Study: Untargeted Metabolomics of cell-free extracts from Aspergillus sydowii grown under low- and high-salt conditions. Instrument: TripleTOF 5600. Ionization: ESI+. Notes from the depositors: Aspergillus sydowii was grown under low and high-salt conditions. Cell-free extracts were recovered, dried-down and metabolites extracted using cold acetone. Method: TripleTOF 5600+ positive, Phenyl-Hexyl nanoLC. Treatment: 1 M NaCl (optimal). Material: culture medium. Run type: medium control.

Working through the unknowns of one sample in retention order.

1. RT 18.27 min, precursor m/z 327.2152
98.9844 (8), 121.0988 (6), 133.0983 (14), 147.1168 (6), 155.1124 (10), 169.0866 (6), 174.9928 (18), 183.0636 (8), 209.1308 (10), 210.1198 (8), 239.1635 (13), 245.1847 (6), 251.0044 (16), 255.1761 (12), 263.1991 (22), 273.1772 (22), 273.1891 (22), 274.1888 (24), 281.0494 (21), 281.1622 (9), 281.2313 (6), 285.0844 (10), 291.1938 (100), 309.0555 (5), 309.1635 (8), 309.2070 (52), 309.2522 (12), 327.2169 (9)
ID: Best ion formula, uncertain: C18H31O5+.
Fragment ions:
- 147.1168 C11H15+
- 169.0866 C9H13O3+
- 239.1635 C14H23O3+ (C4H8O2 lost)
- 255.1761 C18H23O+ (H8O4 lost)
- 263.1991 C17H27O2+ (CH2O2 + H2O lost)
- 291.1938 C18H27O3+ (2 H2O lost)
- 309.2070 C18H29O4+ (H2O lost)
- 327.2169 C18H31O5+ (precursor)

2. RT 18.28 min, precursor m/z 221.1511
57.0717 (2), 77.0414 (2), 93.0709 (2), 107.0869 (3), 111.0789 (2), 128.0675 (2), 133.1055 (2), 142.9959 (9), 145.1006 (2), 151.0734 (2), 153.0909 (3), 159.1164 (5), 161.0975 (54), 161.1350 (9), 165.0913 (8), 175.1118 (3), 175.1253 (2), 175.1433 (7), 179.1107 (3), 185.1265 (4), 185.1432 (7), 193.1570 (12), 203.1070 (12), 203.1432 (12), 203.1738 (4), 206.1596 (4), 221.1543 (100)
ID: Composition C14H21O2+; not identified further. A better scan would help confirm this.
Fragment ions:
- 93.0709 C7H9+
- 107.0869 C8H11+
- 153.0909 C9H13O2+ (C5H8 lost)
- 159.1164 C12H15+ (C2H6O2 lost)
- 161.0975 C11H13O+ (C3H8O lost)
- 165.0913 C10H13O2+ (C4H8 lost)
- 175.1118 C12H15O+ (C2H6O lost)
- 203.1432 C14H19O+ (H2O lost)
- 221.1543 C14H21O2+ (precursor)

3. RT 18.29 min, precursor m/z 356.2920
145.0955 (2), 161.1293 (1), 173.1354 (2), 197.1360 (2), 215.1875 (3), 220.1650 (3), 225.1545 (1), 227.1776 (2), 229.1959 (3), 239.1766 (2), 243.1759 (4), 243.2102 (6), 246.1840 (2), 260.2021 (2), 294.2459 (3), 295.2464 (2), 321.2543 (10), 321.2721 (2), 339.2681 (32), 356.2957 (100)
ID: Best ion formula, uncertain: C24H38NO+. A better scan would help confirm this.
Fragment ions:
- 229.1959 C17H25+
- 243.1759 C17H23O+
- 243.2102 C18H27+
- 246.1840 C16H24NO+
- 260.2021 C17H26NO+ (C7H12 lost)
- 339.2681 C24H35O+ (NH3 lost)
- 356.2957 C24H38NO+ (precursor)

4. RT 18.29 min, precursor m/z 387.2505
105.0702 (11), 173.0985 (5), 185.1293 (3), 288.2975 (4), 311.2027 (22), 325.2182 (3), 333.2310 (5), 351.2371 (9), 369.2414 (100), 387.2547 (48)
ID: C24H35O4+; most likely C24H34O4 as [M+H]+. No structure assigned. A better scan would help confirm this.
Fragment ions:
- 105.0702 C8H9+
- 173.0985 C12H13O+
- 311.2027 C21H27O2+ (C3H8O2 lost)
- 369.2414 C24H33O3+ (H2O lost)
- 387.2547 C24H35O4+ (precursor)

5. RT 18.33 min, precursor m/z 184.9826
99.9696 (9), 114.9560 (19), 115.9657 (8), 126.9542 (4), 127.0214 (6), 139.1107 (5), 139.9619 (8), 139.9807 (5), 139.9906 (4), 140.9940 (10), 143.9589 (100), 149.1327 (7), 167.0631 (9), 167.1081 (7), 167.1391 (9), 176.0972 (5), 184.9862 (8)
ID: Likely inorganic or metal-containing ion.

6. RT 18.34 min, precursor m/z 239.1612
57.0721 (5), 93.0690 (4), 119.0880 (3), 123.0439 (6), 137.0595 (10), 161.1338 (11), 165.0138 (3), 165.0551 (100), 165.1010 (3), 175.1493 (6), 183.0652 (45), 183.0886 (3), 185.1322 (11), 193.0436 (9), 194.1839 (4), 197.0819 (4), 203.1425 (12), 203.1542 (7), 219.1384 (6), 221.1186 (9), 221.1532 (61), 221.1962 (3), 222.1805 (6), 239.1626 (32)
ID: Composition C14H23O3+; not identified further. A better scan would help confirm this.

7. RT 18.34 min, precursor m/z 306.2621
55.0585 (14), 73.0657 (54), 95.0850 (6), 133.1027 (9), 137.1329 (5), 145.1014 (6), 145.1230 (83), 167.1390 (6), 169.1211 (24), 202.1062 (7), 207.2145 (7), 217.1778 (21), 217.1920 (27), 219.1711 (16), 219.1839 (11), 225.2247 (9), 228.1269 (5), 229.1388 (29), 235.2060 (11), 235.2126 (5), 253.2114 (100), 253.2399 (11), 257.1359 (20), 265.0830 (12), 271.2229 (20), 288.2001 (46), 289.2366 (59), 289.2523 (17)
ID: Composition C16H36NO4+; not identified further. A better scan would help confirm this.

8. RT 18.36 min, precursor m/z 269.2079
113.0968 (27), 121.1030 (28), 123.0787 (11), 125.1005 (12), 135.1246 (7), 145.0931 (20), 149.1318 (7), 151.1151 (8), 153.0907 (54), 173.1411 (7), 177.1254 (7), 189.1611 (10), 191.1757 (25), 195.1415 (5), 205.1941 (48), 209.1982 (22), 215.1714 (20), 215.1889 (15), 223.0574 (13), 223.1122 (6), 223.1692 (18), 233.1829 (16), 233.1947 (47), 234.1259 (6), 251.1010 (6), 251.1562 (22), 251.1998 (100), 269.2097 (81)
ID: Best ion formula, uncertain: C16H29O3+. A better scan would help confirm this.
Fragment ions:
- 113.0968 C7H13O+
- 121.1030 C9H13+
- 149.1318 C11H17+
- 153.0907 C9H13O2+
- 205.1941 C15H25+ (CH2O2 + H2O lost)
- 223.1692 C14H23O2+ (C2H6O lost)
- 251.1998 C16H27O2+ (H2O lost)
- 269.2097 C16H29O3+ (precursor)

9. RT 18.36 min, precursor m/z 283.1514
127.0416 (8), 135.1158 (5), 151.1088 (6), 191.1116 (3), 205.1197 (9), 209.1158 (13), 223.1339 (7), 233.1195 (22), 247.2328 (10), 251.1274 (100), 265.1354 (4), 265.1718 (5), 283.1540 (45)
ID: C15H23O5+; most likely C15H22O5 as [M+H]+. No structure assigned. A better scan would help confirm this.
Fragment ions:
- 135.1158 C10H15+
- 209.1158 C12H17O3+ (C3H6O2 lost)
- 223.1339 C13H19O3+ (C2H4O2 lost)
- 233.1195 C14H17O3+ (CH6O2 lost)
- 251.1274 C14H19O4+ (CH4O lost)
- 283.1540 C15H23O5+ (precursor)

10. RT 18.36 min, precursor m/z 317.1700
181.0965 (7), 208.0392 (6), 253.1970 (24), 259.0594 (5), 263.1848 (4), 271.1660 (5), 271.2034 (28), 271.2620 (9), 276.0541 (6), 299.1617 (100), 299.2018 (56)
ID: Composition C17H26NaO4+; not identified further. Another ion of the same compound would help confirm this.

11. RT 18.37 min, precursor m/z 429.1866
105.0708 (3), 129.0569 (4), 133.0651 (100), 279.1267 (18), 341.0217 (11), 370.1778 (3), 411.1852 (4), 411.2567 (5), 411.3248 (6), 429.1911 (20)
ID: Best ion formula, uncertain: C24H29O7+. Another ion of the same compound would help confirm this.
Fragment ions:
- 133.0651 C9H9O+
- 279.1267 C15H19O5+
- 411.1852 C24H27O6+ (H2O lost)
- 429.1911 C24H29O7+ (precursor)

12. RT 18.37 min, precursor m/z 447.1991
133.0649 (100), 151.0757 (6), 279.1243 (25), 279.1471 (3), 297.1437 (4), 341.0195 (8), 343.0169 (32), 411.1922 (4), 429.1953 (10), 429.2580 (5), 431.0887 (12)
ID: C24H31O8+; most likely C24H30O8 as [M+H]+. No structure assigned. Class: Benzene and substituted derivatives.
Fragment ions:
- 133.0649 C9H9O+
- 151.0757 C9H11O2+
- 279.1243 C15H19O5+
- 429.1953 C24H29O7+ (H2O lost)

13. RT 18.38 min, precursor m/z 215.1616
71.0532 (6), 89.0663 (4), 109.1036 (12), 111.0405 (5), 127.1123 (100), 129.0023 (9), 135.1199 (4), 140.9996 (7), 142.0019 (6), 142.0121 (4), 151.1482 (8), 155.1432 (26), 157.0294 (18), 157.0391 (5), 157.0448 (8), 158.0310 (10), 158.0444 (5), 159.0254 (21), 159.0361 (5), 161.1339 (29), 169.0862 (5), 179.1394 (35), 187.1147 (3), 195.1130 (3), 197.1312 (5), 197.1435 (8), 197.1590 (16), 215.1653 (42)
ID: Best ion formula, uncertain: C12H23O3+. A better scan would help confirm this.
Fragment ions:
- 127.1123 C8H15O+ (C4H8O2 lost)
- 151.1482 C11H19+ (CH2O2 + H2O lost)
- 155.1432 C10H19O+ (C2H4O2 lost)
- 161.1339 C12H17+ (3 H2O lost)
- 215.1653 C12H23O3+ (precursor)

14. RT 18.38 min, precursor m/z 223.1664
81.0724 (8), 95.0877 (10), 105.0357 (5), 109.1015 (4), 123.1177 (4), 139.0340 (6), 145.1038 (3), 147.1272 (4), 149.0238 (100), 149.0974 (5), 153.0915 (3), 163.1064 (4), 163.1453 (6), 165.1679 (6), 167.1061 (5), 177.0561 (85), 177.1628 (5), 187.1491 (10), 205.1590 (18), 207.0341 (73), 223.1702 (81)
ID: C14H23O2+; most likely C14H22O2 as [M+H]+. No structure assigned. Much of the strong signal is not assigned to this ion.

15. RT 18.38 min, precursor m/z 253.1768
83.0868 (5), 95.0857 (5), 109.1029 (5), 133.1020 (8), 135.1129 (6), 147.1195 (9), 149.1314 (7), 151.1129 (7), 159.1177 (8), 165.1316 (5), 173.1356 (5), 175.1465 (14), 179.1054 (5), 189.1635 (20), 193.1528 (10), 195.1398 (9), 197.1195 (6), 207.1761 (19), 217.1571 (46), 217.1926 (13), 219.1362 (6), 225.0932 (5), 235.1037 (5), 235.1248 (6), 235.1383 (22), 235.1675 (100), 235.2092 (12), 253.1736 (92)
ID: Mass differences fit H2O to 235.1675, 2 H2O to 217.1571, CH2O2 + H2O to 189.1635. Formula candidates: C13H26NaO3+ (60% of fragment height).

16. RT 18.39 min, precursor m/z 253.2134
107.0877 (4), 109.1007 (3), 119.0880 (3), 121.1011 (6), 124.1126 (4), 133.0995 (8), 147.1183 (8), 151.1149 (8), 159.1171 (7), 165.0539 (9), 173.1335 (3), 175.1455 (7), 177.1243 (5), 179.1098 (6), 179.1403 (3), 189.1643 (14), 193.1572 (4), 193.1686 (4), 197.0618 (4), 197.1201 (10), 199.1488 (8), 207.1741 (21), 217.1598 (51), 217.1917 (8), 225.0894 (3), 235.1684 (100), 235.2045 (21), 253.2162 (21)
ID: Best ion formula, uncertain: C16H29O2+.

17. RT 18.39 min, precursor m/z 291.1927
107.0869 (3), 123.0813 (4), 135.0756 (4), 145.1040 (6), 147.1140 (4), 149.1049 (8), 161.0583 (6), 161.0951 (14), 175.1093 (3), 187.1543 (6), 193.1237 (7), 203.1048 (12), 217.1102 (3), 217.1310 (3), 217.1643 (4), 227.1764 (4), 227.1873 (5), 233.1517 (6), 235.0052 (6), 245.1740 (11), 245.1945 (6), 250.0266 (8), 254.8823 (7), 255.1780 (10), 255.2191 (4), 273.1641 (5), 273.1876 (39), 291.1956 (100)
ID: Best ion formula, uncertain: C18H27O3+.

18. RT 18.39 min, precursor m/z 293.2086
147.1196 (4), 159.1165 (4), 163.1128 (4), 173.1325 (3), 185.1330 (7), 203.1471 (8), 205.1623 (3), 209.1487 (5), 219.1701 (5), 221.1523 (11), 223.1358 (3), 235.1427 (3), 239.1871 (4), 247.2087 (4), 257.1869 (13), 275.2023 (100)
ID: C18H29O3+; most likely C18H28O3 as [M+H]+. No structure assigned.
Fragment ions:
- 163.1128 C11H15O+
- 221.1523 C14H21O2+ (C4H8O lost)
- 247.2087 C17H27O+ (CH2O2 lost)
- 275.2023 C18H27O2+ (H2O lost)

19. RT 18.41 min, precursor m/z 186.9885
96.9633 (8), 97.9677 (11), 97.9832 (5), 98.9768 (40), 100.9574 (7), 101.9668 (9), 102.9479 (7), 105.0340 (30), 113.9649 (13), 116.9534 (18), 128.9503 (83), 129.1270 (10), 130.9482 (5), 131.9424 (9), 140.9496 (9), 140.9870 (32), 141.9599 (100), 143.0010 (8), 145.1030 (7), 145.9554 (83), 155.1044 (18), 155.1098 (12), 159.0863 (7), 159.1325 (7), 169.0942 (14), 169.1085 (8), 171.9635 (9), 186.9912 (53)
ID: Likely inorganic or metal-containing ion.
